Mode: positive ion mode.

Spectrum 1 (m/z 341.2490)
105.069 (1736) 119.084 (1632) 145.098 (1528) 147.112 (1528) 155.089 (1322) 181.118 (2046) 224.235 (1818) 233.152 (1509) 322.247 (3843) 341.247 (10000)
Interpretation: Best ion formula, uncertain: C23H33O2+. A better scan would help confirm this. Retention 4.8 min.

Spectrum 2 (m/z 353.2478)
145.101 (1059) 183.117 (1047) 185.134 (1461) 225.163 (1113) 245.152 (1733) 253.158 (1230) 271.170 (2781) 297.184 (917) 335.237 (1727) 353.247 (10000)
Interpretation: The ion is C24H33O2+. Possibly formed in the source. Retention 4.8 min.

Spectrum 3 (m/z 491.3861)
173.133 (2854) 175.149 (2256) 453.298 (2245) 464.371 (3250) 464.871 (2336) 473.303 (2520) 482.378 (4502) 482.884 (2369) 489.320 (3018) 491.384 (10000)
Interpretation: By mass alone: 173.133 C13H17+. Retention 4.9 min.

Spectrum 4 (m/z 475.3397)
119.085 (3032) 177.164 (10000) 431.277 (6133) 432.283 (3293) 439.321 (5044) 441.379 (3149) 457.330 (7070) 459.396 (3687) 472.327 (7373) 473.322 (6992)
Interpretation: Best ion formula, uncertain: C27H48NaO5+. Retention 4.9 min.

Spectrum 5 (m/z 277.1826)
93.067 (921) 97.099 (1224) 111.120 (737) 175.105 (789) 201.048 (1514) 219.058 (2026) 231.179 (1632) [C13H27OS+] 259.172 (10000) [C14H27O2S+] 260.176 (2920) 277.184 (1790) [C14H29O3S+ (precursor)]
Interpretation: Best ion formula, uncertain: C14H29O3S+. Retention 4.9 min.

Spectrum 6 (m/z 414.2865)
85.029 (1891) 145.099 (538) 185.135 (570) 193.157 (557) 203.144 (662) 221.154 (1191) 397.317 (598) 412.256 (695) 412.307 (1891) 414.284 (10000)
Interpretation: By mass alone: 85.029 C4H5O2+. Retention 5.0 min.

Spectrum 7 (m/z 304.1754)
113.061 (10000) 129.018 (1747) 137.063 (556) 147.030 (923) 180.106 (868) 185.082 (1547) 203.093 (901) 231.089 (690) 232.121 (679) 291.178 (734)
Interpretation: Best ion formula, uncertain: C14H26NO6+. Retention 5.0 min.

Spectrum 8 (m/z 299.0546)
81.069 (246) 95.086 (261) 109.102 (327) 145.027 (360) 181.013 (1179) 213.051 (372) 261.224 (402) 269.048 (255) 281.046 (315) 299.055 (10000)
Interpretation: The ion is C16H11O6+. Retention 5.1 min.

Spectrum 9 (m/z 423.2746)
130.065 (2433) 145.100 (478) [C11H13+] 180.102 (626) 293.186 (1749) 341.248 (1309) [C23H33O2+] 369.245 (704) 387.251 (750) 405.264 (8735) [C24H37O5+] 406.269 (1917) 423.275 (10000) [C24H39O6+ (precursor)]
Interpretation: Best ion formula, uncertain: C24H39O6+. Another ion of the same compound would help confirm this. Retention 5.1 min.

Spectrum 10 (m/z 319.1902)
165.091 (8467) [C10H13O2+] 177.093 (1882) 203.106 (3311) [C13H15O2+] 217.121 (1362) 255.172 (1469) 283.171 (2469) 301.180 (7583) [C19H25O3+] 302.181 (2803) 306.671 (1415) 319.189 (10000) [C19H27O4+ (precursor)]
Interpretation: C19H27O4+; most likely C19H26O4 as [M+H]+. No structure assigned. Retention 5.2 min.

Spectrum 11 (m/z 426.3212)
85.029 (1746) [C4H5O2+] 159.113 (681) 287.222 (2094) [C16H31O4+] 325.241 (1061) [C22H31NO+•] 355.263 (10000) [C24H35O2+] 356.267 (2087) 373.273 (6353) [C24H37O3+] 374.277 (1158) 391.281 (647) 426.321 (2312) [C24H44NO5+ (precursor)]
Interpretation: Likely cholic acid, CC(CCC(=O)O)C1CCC2C3C(O)CC4CC(O)CCC4(C)C3CC(O)C12C or a close isomer (C24H40O5, [M+NH4]+). Retention 5.3 min.
Structure candidates for C24H40O5 [M+NH4]+, most likely first: cholic acid, CC(CCC(=O)O)C1CCC2C3C(O)CC4CC(O)CCC4(C)C3CC(O)C12C: 0.29 | avicholic acid, CC(CCC(=O)O)C1C(O)CC2C3C(O)CC4CC(O)CCC4(C)C3CCC21C: 0.09 | 1,3,12-Trihydroxycholan-24-oic acid, CC(CCC(=O)O)C1CCC2C3CCC4CC(O)CC(O)C4(C)C3CC(O)C12C: 0.08 | Cygnocholic acid, CC(CCC(=O)O)C1CC(O)C2C3C(O)CC4CC(O)CCC4(C)C3CCC12C: 0.06 | 1beta,3alpha,7alpha-Trihydroxy-5beta-cholan-24-oic Acid, CC(CCC(=O)O)C1CCC2C3C(O)CC4CC(O)CC(O)C4(C)C3CCC12C: 0.06 | not listed: 0.42

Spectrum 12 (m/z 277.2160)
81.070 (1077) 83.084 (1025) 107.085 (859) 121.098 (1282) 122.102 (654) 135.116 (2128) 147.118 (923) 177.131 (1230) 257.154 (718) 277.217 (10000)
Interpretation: The ion is C18H29O2+. Retention 5.4 min.

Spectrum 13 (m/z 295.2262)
95.088 (1578) 107.086 (676) [C8H11+] 121.101 (1195) [C9H13+] 123.044 (10000) [C7H7O2+] 135.119 (1826) 249.182 (880) 277.180 (5029) 277.215 (3584) [C18H29O2+] 278.187 (1646) 295.223 (3032)
Interpretation: The ion is C18H31O3+. A better scan would help confirm this. Retention 5.4 min.

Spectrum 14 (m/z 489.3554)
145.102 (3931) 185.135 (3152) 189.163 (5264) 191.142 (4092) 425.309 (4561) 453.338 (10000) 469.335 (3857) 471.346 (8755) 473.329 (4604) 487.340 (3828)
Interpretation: Losses from the precursor: H2O to 471.346. By mass alone: 145.102 C11H13+. Retention 5.6 min.

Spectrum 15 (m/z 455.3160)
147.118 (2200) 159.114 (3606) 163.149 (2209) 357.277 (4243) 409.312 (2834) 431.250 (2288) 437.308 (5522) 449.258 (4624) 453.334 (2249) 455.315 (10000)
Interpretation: The ion is C29H43O4+. Retention 5.6 min.

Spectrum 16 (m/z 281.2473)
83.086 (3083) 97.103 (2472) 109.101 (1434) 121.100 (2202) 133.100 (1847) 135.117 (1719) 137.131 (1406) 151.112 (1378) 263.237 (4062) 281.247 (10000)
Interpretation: The ion is C18H33O2+. A better scan would help confirm this. Retention 5.6 min.

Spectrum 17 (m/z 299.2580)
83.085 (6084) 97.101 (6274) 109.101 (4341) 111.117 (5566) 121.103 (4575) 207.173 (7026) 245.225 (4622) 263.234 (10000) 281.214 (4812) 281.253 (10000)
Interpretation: The ion is C18H35O3+. Much of the strong signal is not assigned to this ion. Retention 5.6 min.

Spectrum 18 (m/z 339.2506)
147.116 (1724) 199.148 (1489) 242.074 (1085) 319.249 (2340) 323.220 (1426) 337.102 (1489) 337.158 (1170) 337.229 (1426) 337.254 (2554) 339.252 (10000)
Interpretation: The ion is C18H36NaO4+. Another ion of the same compound would help confirm this. Retention 5.6 min.

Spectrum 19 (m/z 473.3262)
149.096 (1440) [C10H13O+] 161.132 (1069) [C12H17+] 185.132 (1100) [C14H17+] 187.148 (1555) [C14H19+] 233.153 (1320) [C15H21O2+] 409.308 (2159) 427.319 (3369) 437.304 (2223) [C29H41O3+] 455.317 (2915) [C29H43O4+] 473.327 (10000) [C29H45O5+ (precursor)]
Interpretation: C29H45O5+; most likely C29H44O5 as [M+H]+. No structure assigned. Retention 5.7 min.

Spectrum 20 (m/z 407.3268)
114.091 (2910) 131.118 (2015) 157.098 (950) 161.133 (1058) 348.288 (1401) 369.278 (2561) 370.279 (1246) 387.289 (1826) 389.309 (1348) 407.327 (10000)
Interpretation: By mass alone: 157.098 C7H13N2O2+. Retention 5.7 min.

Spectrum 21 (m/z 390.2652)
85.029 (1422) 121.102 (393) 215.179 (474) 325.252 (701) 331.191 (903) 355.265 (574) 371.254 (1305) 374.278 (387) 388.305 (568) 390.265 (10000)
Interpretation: By mass alone: 121.102 C9H13+, 85.029 C4H5O2+. Retention 5.9 min.

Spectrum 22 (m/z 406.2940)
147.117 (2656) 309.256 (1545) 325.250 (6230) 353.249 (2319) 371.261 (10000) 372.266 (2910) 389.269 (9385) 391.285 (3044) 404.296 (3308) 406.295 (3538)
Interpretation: The ion is C24H40NO4+. A better scan would help confirm this. Retention 6.0 min.

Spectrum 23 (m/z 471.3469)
173.133 (1649) [C13H17+] 175.148 (2148) [C13H19+] 193.158 (1566) [C13H21O+] 205.158 (5103) [C14H21O+] 215.180 (1703) [C16H23+] 233.190 (1813) [C16H25O+] 435.325 (1517) [C30H43O2+] 453.337 (6299) [C30H45O3+] 454.341 (2483) 471.347 (10000) [C30H47O4+ (precursor)]
Interpretation: C30H47O4+; most likely C30H46O4 as [M+H]+. No structure assigned. Retention 6.0 min.
Structure candidates for C30H46O4 [M+H]+, most likely first: C=C(C)C1CCC2(C(=O)O)CCC3(C)C(CCC4C5(C)CCC(=O)C(C)(C)C5C(O)CC43C)C12: 0.18 | not listed: 0.82

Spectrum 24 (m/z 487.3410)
119.085 (1503) [C9H11+] 159.117 (1943) [C12H15+] 173.133 (1969) [C13H17+] 175.148 (1884) [C13H19+] 199.149 (1249) [C15H19+] 411.286 (1947) 451.318 (2086) 469.332 (9619) [C30H45O4+] 470.338 (2319) 487.341 (10000) [C30H47O5+ (precursor)]
Interpretation: C30H47O5+; most likely C30H46O5 as [M+H]+. No structure assigned. Retention 6.1 min.

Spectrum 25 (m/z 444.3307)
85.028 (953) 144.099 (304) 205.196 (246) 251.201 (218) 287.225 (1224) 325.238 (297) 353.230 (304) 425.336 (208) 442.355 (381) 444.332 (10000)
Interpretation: Best ion formula, uncertain: C24H46NO6+. A better scan would help confirm this. Retention 6.2 min.

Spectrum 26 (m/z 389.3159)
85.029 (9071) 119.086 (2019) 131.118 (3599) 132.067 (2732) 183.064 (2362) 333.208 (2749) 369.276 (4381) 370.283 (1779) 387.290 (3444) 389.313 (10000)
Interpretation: By mass alone: 131.118 C6H15N2O+. Retention 6.3 min.

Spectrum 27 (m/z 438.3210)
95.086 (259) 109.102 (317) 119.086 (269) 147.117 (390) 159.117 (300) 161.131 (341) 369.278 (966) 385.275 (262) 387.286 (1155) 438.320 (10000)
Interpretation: Best ion formula, uncertain: C25H44NO5+. Retention 6.3 min.

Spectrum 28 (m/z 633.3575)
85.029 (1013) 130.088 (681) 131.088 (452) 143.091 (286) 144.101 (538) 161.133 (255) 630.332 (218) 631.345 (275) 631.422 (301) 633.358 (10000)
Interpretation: By mass alone: 161.133 C12H17+, 85.029 C4H5O2+. Retention 6.4 min.

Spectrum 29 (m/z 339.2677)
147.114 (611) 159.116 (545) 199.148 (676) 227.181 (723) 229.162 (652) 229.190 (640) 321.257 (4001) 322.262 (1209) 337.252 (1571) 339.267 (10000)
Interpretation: Best ion formula, uncertain: C24H35O+. Retention 6.4 min.

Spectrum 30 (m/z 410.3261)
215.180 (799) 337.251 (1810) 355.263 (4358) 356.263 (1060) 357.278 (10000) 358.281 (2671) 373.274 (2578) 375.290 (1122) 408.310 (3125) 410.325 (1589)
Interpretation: Best ion formula, uncertain: C24H44NO4+. A better scan would help confirm this. Retention 6.5 min.

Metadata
Organism: Mus musculus
Acquired on: Bruker impact HD (Q-TOF)
Material: cecum
Time: embryonic day 17.5
Title: Maternal and fetal metabolites during MIA (mouse) Streptomycin/control E17.5
